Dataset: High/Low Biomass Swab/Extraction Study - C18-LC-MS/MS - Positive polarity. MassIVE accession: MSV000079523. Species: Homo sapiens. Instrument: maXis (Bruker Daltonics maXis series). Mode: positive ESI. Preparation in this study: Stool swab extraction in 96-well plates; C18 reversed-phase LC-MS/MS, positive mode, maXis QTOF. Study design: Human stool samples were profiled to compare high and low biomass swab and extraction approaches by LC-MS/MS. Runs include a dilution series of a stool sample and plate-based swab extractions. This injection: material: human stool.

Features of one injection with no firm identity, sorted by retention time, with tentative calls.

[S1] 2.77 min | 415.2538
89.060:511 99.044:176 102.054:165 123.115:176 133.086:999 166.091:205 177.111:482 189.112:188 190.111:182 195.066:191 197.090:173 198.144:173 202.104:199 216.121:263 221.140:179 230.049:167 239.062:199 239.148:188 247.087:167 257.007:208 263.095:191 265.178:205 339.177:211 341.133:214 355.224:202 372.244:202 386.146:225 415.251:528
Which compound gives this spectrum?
Tentatively Nonaethylene glycol, OCCOCCOCCOCCOCCOCCOCCOCCOCCO (C18H38O10, [M+H]+). Much of the strong signal is not assigned to this ion.

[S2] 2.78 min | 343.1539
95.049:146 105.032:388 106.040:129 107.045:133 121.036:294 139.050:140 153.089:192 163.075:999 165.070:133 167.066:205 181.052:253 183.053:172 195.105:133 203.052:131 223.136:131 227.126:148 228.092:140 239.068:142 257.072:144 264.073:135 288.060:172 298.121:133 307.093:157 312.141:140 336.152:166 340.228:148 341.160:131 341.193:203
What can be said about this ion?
Ion formula probably C20H23O5+. Much of the strong signal is not assigned to this ion.

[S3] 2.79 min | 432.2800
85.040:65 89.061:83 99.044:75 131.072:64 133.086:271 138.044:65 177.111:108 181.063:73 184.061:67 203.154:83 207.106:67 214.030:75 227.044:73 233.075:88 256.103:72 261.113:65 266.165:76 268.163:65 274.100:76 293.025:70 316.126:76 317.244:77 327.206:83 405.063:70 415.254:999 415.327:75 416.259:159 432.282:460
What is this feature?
[M+NH4]+ of C18H38O10, probably Nonaethylene glycol, OCCOCCOCCOCCOCCOCCOCCOCCOCCO. Class: Organooxygen compounds. This scan alone may not settle the call.
Peaks: m/z 99.044 C5H7O2+; m/z 133.086 C6H13O3+ (piece *CCOCCOCCO); m/z 184.061 C8H10NO4+; m/z 415.254 C18H39O10+ loss of NH3; m/z 432.282 precursor
Candidates for C18H38O10 [M+NH4]+, with the chance of each: Nonaethylene glycol, OCCOCCOCCOCCOCCOCCOCCOCCOCCO (0.77); something else (0.23)

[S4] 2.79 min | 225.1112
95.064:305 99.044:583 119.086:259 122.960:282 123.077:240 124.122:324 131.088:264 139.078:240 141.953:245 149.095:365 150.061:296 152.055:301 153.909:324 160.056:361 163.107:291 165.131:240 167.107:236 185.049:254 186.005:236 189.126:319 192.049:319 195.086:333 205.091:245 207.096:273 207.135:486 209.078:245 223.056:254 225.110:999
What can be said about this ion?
Ion formula probably C12H17O4+. This spectrum alone may not be enough to confirm it. Much of the strong signal is not assigned to this ion.

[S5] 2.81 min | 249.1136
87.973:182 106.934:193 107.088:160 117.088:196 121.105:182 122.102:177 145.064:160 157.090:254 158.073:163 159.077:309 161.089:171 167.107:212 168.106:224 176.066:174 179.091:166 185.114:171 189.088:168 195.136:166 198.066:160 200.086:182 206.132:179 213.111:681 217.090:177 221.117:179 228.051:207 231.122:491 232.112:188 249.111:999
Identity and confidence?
Composition C14H17O4+; not identified further. This scan alone may not settle the call. Much of the strong signal is not assigned to this ion.

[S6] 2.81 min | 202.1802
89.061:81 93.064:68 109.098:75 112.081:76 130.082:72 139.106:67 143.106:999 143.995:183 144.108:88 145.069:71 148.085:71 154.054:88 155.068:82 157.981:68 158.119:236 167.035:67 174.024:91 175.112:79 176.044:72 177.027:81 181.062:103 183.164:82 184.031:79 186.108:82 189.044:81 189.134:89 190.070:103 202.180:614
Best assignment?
Ion formula probably C11H24NO2+.
Peaks: m/z 143.106 C8H15O2+ loss of C3H9N; m/z 202.180 precursor

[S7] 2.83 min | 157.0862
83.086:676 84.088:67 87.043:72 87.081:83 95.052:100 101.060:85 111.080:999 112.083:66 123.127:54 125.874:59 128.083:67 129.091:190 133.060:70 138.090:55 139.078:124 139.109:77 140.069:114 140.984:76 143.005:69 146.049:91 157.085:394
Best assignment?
Composition C8H13O3+; not identified further. This scan alone may not settle the call.
Peaks: m/z 83.086 C6H11+ loss of C2H2O3; m/z 87.043 C4H7O2+ loss of C4H6O; m/z 87.081 C5H11O+ loss of C3H2O2; m/z 101.060 C5H9O2+ loss of C3H4O; m/z 111.080 C7H11O+ loss of CH2O2; m/z 129.091 C7H13O2+ loss of CO; m/z 157.085 precursor

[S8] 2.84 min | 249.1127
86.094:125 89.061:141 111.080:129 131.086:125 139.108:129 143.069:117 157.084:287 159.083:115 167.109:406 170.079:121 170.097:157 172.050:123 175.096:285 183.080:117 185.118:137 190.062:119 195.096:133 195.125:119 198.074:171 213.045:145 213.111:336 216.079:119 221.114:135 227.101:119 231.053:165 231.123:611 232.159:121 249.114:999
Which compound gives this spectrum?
Composition C14H17O4+; not identified further. This scan alone may not settle the call. Much of the strong signal is not assigned to this ion.

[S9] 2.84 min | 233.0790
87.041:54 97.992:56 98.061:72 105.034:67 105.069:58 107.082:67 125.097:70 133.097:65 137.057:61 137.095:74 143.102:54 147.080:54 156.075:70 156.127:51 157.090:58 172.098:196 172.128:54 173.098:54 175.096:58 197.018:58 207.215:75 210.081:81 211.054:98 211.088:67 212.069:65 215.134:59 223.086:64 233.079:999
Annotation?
Ion formula probably C11H14NaO4+. Another ion of the same compound would help confirm this.

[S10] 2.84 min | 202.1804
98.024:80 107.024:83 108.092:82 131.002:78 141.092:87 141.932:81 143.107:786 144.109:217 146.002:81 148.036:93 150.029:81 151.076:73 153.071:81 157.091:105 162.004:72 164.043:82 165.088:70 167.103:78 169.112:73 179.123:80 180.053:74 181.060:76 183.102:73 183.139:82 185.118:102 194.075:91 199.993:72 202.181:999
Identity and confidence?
Ion formula probably C11H24NO2+.

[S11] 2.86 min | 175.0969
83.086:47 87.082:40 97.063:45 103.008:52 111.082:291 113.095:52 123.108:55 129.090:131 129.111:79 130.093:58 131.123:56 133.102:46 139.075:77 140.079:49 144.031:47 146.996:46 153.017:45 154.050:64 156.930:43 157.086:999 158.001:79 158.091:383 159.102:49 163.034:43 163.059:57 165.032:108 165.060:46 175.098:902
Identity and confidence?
[M+H]+ of C8H14O4, probably Suberic acid, O=C(O)CCCCCCC(=O)O. This scan alone may not settle the call.
Peaks: m/z 83.086 C6H11+ loss of C2H4O4; m/z 87.082 C5H11O+ loss of C3H4O3; m/z 97.063 C6H9O+ loss of C2H6O3; m/z 111.082 C7H11O+ loss of CH2O2 + H2O; m/z 113.095 C7H13O+ loss of CH2O3; m/z 129.090 C7H13O2+ loss of CH2O2; m/z 139.075 C8H11O2+ loss of 2 H2O; m/z 157.086 C8H13O3+ loss of H2O; m/z 175.098 precursor
Candidates for C8H14O4 [M+H]+, with the chance of each: Suberic acid, O=C(O)CCCCCCC(=O)O (0.73); something else (0.27)

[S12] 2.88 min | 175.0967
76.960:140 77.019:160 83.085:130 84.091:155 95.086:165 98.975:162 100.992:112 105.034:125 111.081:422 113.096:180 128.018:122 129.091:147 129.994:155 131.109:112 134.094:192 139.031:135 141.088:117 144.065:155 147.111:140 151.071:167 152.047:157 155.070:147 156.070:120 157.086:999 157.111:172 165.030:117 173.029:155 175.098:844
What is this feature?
Composition C8H15O4+; not identified further.

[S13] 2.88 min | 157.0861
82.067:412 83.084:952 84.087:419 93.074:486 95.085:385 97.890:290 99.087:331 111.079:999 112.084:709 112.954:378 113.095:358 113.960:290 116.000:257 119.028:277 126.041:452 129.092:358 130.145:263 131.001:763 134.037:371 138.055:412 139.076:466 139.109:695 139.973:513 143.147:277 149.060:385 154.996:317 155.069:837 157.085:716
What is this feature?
Composition C8H13O3+; not identified further. Much of the strong signal is not assigned to this ion.

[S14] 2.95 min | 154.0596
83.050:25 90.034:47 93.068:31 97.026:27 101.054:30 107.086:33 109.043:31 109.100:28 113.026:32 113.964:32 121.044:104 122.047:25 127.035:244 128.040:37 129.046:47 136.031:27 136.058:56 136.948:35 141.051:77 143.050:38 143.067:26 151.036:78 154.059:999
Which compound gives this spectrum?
No confident formula. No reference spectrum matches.

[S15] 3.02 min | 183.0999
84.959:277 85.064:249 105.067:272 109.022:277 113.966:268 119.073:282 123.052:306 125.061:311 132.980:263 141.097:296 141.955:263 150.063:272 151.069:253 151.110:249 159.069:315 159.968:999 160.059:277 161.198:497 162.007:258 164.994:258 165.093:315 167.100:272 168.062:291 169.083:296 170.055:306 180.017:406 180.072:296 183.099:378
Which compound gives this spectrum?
Ion formula probably C8H16NaO3+. Another ion of the same compound would help confirm this. Much of the strong signal is not assigned to this ion.
